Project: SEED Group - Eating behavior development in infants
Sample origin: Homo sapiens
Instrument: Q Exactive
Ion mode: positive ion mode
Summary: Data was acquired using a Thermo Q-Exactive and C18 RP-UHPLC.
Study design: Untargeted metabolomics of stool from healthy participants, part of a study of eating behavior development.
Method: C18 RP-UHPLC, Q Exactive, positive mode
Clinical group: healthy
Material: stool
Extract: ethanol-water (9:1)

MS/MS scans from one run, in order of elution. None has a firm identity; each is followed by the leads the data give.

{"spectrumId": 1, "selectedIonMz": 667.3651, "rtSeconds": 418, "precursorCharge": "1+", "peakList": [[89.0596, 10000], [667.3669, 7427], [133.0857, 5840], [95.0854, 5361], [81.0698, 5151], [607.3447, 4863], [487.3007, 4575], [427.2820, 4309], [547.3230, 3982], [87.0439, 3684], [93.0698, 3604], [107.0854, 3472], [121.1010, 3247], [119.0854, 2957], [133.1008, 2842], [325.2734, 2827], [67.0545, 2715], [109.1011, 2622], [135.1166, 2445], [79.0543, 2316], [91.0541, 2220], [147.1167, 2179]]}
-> Neutral losses: C2H4O2 to 607.3447, C6H12O6 to 487.3007. Small ions: 95.0854 C7H11+, 89.0596 C4H9O2+, 81.0698 C6H9+. Ranked ion formulas (unconfirmed): C33H56NaO12+ 0.27.

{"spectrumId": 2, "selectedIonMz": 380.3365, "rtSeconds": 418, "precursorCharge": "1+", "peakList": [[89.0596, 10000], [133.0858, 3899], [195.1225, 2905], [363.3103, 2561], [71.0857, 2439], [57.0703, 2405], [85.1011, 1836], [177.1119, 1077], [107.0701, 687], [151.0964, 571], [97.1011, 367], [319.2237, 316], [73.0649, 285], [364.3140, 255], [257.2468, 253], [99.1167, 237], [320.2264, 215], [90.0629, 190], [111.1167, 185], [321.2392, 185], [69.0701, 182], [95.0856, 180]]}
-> Neutral losses: NH3 to 363.3103. Likely 3,6,9,12-Tetraoxatetracosan-1-ol, CCCCCCCCCCCCOCCOCCOCCOCCO or a close isomer (C20H42O5, [M+NH4]+). Likely class: Organooxygen compounds. Estimated probability 0.80.
Possible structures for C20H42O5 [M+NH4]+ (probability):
  3,6,9,12-Tetraoxatetracosan-1-ol, CCCCCCCCCCCCOCCOCCOCCOCCO 0.80
  2-[2-[2-[2-(5-methylundecoxy)ethoxy]ethoxy]ethoxy]ethanol, CCCCCCC(C)CCCCOCCOCCOCCOCCO 0.05
  none of these 0.15

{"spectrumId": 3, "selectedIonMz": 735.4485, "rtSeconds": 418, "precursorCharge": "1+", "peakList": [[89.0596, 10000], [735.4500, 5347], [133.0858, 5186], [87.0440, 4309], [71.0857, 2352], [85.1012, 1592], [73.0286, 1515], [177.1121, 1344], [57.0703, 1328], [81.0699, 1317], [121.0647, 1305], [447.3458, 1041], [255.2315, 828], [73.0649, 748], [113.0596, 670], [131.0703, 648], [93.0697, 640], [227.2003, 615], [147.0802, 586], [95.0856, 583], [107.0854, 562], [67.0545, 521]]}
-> Tentative composition C35H68NaO14+. Another ion of the same compound would help confirm this. Estimated probability 0.72.

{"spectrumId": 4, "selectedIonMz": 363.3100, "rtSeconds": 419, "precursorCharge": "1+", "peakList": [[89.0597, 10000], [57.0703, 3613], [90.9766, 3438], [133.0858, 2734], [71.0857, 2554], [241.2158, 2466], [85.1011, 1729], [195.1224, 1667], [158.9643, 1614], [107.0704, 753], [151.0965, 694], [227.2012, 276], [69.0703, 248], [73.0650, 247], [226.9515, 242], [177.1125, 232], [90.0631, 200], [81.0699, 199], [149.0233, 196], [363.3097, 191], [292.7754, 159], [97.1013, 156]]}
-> Tentatively 3,6,9,12-Tetraoxatetracosan-1-ol, CCCCCCCCCCCCOCCOCCOCCOCCO or a related isomer (C20H42O5, [M+H]+). Likely class: Organooxygen compounds. Estimated probability 0.59.
Possible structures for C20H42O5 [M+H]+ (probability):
  3,6,9,12-Tetraoxatetracosan-1-ol, CCCCCCCCCCCCOCCOCCOCCOCCO 0.59
  2-[2-[2-[2-(3-methylundecoxy)ethoxy]ethoxy]ethoxy]ethanol, CCCCCCCCC(C)CCOCCOCCOCCOCCO 0.04
  2-[2-[2-[2-(5-methylundecoxy)ethoxy]ethoxy]ethoxy]ethanol, CCCCCCC(C)CCCCOCCOCCOCCOCCO 0.03
  none of these 0.34

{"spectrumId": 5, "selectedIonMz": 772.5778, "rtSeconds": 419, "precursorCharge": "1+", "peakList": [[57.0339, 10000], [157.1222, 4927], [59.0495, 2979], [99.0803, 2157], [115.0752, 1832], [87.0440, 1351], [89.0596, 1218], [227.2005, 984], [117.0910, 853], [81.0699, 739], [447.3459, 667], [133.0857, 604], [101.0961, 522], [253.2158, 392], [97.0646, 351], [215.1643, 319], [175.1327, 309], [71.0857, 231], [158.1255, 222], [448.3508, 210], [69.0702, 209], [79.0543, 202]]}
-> C39H82NO13+; most likely C39H78O13 as [M+NH4]+. No structure assigned. Estimated probability 0.80.
Possible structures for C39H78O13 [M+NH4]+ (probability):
  C=CCOCC(C)OCC(C)OCC(C)OCC(C)OCC(C)OCC(C)OCC(C)OCC(C)OCC(C)OCC(C)OCC(C)OCC(C)O (in silico) 0.13
  C=CCOC(C)COC(C)COC(C)COC(C)COC(C)COC(C)COC(C)COC(C)COC(C)COC(C)COC(C)COC(C)CO (in silico) 0.06
  none of these 0.81

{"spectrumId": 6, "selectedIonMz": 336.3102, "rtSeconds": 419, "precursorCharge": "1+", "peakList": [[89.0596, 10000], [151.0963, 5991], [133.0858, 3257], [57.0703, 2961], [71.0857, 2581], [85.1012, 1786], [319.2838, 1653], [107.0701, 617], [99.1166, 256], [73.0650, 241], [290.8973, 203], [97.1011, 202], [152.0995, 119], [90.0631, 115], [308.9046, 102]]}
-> Neutral losses: NH3 to 319.2838. Likely Triethylene Glycol Monododecyl Ether, CCCCCCCCCCCCOCCOCCOCCO or a close isomer (C18H38O4, [M+NH4]+). Likely class: Organooxygen compounds. Estimated probability 0.70.
Possible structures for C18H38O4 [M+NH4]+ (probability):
  Triethylene Glycol Monododecyl Ether, CCCCCCCCCCCCOCCOCCOCCO 0.70
  2-[2-[2-(10-methylundecoxy)ethoxy]ethoxy]ethanol, CC(C)CCCCCCCCCOCCOCCOCCO 0.06
  2-[2-[2-(3-methylundecoxy)ethoxy]ethoxy]ethanol, CCCCCCCCC(C)CCOCCOCCOCCO 0.05
  2-[2-[2-(9-methylundecoxy)ethoxy]ethoxy]ethanol, CCC(C)CCCCCCCCOCCOCCOCCO 0.04
  2-[2-[2-(5-methylundecoxy)ethoxy]ethoxy]ethanol, CCCCCCC(C)CCCCOCCOCCOCCO 0.03
  none of these 0.12

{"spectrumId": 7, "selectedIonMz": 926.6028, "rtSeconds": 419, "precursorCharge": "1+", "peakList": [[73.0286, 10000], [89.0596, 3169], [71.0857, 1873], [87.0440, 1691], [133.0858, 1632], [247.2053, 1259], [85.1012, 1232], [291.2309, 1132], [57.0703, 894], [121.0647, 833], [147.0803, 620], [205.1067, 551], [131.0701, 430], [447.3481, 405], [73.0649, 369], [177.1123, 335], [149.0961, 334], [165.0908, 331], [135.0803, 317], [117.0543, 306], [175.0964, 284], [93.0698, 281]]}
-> Small ions: 89.0596 C4H9O2+, 73.0286 C3H5O2+, 71.0857 C5H11+.

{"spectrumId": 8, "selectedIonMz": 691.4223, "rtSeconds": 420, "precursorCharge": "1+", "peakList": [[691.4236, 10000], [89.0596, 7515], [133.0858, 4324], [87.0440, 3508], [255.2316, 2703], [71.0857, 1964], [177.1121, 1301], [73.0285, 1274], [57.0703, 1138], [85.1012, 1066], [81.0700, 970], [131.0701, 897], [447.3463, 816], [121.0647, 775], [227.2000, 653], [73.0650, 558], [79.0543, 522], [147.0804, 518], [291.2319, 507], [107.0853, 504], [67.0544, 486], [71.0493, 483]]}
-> Tentative composition C33H64NaO13+. Another ion of the same compound would help confirm this. Estimated probability 0.67.

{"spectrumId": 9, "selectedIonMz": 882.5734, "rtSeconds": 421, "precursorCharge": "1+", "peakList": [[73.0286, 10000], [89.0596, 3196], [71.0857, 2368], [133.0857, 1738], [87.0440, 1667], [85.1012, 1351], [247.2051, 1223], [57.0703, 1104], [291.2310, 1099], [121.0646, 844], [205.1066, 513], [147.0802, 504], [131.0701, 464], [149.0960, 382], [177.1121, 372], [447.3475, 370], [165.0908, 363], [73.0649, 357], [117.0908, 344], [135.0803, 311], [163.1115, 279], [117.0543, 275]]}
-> Small ions: 89.0596 C4H9O2+, 73.0286 C3H5O2+, 71.0857 C5H11+.

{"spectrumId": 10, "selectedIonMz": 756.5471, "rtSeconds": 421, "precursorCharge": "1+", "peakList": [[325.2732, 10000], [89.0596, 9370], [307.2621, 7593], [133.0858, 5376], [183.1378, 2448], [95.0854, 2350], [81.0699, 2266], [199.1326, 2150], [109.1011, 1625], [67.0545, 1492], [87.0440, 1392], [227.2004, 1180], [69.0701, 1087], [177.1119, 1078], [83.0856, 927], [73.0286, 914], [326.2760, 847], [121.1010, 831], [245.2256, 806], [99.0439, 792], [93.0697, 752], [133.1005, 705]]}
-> Tentative composition C38H78NO13+. Estimated probability 0.53.
Possible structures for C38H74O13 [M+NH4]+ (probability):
  CCCCCCC(O)CC=CCCCCCCCC(=O)OCCOCCOCCOCCOCCOCCOCCOCCOCCOCCO (in silico) 0.11
  none of these 0.89

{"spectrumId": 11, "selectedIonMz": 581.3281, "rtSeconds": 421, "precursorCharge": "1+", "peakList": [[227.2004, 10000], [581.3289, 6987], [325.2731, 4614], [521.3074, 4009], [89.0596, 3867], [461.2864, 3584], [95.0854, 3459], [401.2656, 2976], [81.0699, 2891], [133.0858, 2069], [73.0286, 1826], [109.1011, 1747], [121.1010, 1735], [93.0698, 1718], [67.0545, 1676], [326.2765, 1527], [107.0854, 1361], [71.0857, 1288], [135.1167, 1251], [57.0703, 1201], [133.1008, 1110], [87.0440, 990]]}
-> Neutral losses: C2H4O2 to 521.3074, C6H12O6 to 401.2656. Tentative composition C29H50NaO10+. Another ion of the same compound would help confirm this. Estimated probability 0.69.

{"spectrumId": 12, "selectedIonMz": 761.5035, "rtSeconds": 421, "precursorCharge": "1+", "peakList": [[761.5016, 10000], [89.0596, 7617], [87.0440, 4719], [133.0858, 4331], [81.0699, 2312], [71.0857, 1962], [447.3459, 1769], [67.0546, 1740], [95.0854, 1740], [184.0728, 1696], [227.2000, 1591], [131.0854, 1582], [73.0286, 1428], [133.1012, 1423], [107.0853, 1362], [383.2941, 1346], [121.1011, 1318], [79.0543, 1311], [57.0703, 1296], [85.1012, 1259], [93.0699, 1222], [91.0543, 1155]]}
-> Small ions: 89.0596 C4H9O2+, 87.0440 C4H7O2+, 81.0699 C6H9+.

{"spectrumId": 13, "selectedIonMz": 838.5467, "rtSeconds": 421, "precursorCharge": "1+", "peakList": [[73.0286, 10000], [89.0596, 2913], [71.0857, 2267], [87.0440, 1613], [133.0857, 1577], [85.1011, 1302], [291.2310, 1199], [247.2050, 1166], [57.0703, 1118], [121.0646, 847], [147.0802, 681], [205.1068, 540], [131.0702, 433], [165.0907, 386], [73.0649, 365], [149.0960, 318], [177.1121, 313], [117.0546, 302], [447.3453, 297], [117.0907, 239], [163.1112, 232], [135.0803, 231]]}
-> Tentatively CCCCCCCCCc1ccc(OCCOCCOCCOCCOCCOCCOCCOCCOCCOCCOCCOCCOCC(=O)OC)cc1 or a related isomer (C42H76O15, [M+NH4]+). Estimated probability 0.51.
Possible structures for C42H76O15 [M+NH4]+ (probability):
  CCCCCCCCCc1ccc(OCCOCCOCCOCCOCCOCCOCCOCCOCCOCCOCCOCCOCCC(=O)O)cc1 0.20
  CCCCCCCCCc1ccc(OCCOCCOCCOCCOCCOCCOCCOCCOCCOCCOCCOCCOCCOC=O)cc1 (in silico) 0.13
  CCCCCCCCCc1ccc(OCCOCCOCCOCCOCCOCCOCCOCCOCCOCCOCCOCCOCC(=O)OC)cc1 0.05
  none of these 0.62

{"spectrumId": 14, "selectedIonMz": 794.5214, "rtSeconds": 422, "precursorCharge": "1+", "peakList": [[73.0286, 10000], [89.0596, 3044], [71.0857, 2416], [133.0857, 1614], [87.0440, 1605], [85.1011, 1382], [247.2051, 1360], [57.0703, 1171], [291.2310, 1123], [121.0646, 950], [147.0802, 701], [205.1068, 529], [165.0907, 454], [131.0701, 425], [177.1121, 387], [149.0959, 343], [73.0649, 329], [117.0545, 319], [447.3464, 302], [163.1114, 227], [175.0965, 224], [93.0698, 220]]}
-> C40H76NO14+; most likely C40H72O14 as [M+NH4]+. No structure assigned. Estimated probability 0.79.
Possible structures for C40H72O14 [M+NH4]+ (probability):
  CCCCCCCCCc1ccc(OCCOCCOCCOCCOCCOCCOCCOCCOCCOCCOCCOCC(=O)OC)cc1 0.12
  CCCCCCCCCc1ccc(OCCOCCOCCOCCOCCOCCOCCOCCOCCOCCOCCOCCC(=O)O)cc1 0.10
  CCCCCCCCCc1ccc(OCCOCCOCCOCCOCCOCCOCCOCCOCCOCCOCCOCCOC=O)cc1 (in silico) 0.06
  none of these 0.72

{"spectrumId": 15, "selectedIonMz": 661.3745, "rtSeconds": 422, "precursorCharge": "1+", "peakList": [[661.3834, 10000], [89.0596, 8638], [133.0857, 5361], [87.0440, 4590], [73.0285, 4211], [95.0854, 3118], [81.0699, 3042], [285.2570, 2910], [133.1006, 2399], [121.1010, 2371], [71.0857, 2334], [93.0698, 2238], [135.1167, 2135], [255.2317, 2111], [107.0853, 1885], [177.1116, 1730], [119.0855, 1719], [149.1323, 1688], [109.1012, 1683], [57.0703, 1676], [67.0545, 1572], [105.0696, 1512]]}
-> Small ions: 89.0596 C4H9O2+, 87.0440 C4H7O2+, 73.0285 C3H5O2+. Ranked ion formulas (unconfirmed): C28H57N2O15+ 0.15; C40H53O8+ 0.13.

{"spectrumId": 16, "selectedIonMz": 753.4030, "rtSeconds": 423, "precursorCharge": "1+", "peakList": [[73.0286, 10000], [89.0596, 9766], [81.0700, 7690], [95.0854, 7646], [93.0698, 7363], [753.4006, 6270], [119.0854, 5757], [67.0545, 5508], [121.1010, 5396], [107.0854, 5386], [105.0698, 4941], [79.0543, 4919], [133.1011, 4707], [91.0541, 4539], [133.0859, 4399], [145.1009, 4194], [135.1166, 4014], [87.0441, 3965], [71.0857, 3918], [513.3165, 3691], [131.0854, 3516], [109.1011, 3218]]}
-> Small ions: 89.0596 C4H9O2+, 81.0700 C6H9+, 73.0286 C3H5O2+. Ranked ion formulas (unconfirmed): C39H61O14+ 0.40.

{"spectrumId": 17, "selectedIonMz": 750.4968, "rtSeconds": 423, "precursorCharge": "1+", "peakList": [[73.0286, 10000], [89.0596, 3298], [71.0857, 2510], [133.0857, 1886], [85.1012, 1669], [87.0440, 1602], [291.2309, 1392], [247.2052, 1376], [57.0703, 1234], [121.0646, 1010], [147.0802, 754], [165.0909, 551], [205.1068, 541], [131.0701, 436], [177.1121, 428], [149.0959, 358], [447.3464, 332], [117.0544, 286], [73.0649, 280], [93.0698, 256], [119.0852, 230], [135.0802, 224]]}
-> C38H72NO13+; most likely C38H68O13 as [M+NH4]+. No structure assigned. Likely class: Phenol ethers. Estimated probability 0.83.
Possible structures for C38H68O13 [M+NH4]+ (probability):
  CCCCCCCCCc1ccc(OCCOCCOCCOCCOCCOCCOCCOCCOCCOCCOCCC(=O)O)cc1 0.13
  CCCCCCCCCc1ccc(OCCOCCOCCOCCOCCOCCOCCOCCOCCOCCOCC(=O)OC)cc1 0.10
  CCCCCCCCCc1ccc(OCCOCCOCCOCCOCCOCCOCCOCCOCCOCCOCCOC=O)cc1 (in silico) 0.10
  none of these 0.67

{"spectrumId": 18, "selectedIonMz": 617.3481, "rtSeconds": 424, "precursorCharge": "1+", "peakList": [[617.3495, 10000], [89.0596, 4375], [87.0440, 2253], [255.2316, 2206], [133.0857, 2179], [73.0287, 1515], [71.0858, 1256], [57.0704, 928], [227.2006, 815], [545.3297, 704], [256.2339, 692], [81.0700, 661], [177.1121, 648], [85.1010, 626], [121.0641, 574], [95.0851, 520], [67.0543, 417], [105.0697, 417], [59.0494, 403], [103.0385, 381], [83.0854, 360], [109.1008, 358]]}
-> Small ions: 89.0596 C4H9O2+, 87.0440 C4H7O2+, 73.0287 C3H5O2+. Ranked ion formulas (unconfirmed): C26H53N2O14+ 0.12.

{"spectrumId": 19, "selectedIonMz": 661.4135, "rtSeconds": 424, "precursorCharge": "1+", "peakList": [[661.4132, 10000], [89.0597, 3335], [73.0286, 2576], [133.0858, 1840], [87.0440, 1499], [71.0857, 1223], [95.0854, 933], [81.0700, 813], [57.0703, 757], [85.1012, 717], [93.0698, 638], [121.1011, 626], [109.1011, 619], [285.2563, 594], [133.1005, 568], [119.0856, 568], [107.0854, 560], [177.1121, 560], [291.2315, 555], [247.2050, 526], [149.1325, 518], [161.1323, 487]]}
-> Tentative composition C32H62NaO12+. Another ion of the same compound would help confirm this. Estimated probability 0.65.

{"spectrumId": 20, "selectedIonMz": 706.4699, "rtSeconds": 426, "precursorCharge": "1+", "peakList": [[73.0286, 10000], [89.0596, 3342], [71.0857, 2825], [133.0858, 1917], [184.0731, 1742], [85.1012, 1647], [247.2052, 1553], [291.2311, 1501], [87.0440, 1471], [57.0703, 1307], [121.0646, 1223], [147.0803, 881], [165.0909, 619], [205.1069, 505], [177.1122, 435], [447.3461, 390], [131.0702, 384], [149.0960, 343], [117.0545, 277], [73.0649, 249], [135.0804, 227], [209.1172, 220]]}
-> C36H68NO12+; most likely C36H64O12 as [M+NH4]+. No structure assigned. A better scan would help confirm this. Estimated probability 0.79.
Possible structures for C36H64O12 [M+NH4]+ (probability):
  CCCCCCCCCc1ccc(OCCOCCOCCOCCOCCOCCOCCOCCOCCOCCOC=O)cc1 (in silico) 0.11
  CCCCCCCCCc1ccc(OCCOCCOCCOCCOCCOCCOCCOCCOCCOCC(=O)OC)cc1 0.06
  CCCCCCCCCc1ccc(OCCOCCOCCOCCOCCOCCOCCOCCOCCOCCC(=O)O)cc1 0.05
  none of these 0.78

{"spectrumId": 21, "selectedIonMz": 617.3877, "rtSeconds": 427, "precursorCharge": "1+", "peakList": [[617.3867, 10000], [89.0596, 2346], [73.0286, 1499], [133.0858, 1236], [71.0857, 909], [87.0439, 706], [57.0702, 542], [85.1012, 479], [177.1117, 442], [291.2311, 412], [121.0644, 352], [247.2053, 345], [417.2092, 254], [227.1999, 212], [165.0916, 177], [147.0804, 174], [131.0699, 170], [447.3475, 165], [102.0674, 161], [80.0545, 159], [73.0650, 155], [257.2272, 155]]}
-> C30H58NaO11+; most likely C30H58O11 as [M+Na]+. No structure assigned. Estimated probability 0.81.
Possible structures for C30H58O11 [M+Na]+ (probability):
  CCCCCCCCCCCC(=O)OCCOCCOCCOCCOCCOCCOCCOCCOC(C)=O 0.26
  none of these 0.74

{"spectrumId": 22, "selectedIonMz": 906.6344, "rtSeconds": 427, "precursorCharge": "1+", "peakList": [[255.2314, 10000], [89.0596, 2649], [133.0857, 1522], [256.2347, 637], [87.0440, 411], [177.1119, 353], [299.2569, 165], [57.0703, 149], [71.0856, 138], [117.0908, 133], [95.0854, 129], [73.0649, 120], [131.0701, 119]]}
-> Likely CCCCCCCCCCCCCC(=O)OCCOCCOCCOCCOCCOCCOCCOCCOCCOCCOCCOCCOCCOCCOCCO or a close isomer (C44H88O17, [M+NH4]+). Likely class: Fatty Acyls. Estimated probability 0.77.
Possible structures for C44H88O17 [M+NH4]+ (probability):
  CCCCCCCCCCCCCC(=O)OCCOCCOCCOCCOCCOCCOCCOCCOCCOCCOCCOCCOCCOCCOCCO 0.77
  none of these 0.23
